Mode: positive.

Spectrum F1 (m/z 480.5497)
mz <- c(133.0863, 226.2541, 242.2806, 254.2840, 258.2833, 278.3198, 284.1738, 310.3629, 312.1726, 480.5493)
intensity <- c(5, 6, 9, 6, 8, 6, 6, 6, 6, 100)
Best ion formula, uncertain: C33H70N+. Retention 13.0 min.

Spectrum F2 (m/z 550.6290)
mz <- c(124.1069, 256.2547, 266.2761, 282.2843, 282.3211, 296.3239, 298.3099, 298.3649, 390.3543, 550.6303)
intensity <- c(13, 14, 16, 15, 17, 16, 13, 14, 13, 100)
Best ion formula, uncertain: C38H80N+. Much of the strong signal is not assigned to this ion. Retention 13.1 min.

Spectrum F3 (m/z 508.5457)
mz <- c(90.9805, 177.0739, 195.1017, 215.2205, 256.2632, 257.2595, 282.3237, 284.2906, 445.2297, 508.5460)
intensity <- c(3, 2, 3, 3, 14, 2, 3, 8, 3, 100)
Best ion formula, uncertain: C34H70NO+. Retention 13.1 min.

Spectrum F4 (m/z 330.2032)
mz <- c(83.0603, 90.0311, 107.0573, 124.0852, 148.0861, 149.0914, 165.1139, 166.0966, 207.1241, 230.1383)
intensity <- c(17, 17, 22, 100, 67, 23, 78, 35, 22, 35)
ann <- c("C4H7N2+", NA, NA, "C6H10N3+", "C8H10N3+", NA, "C8H13N4+", "C8H12N3O+", "C10H15N4O+", "C12H16N5+")
Best ion formula, uncertain: C16H24N7O+. (p = 0.57). Retention 13.2 min.

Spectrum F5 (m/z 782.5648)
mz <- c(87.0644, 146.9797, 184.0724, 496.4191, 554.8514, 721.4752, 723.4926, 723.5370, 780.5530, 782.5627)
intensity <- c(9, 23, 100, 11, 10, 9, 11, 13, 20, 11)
ann <- c(NA, NA, NA, NA, NA, NA, "C41H72O8P+", NA, NA, "C44H81NO8P+ (precursor)")
Likely the lipid PC 36:4 (C44H80NO8P, [M+H]+). (p = 0.77). Retention 13.3 min.

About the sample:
Acquired on: maXis
Study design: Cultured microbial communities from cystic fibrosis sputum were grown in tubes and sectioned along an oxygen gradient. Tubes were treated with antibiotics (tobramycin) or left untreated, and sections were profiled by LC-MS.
This injection: run type: blank
Dataset: 3D WinCF Tubes
Repository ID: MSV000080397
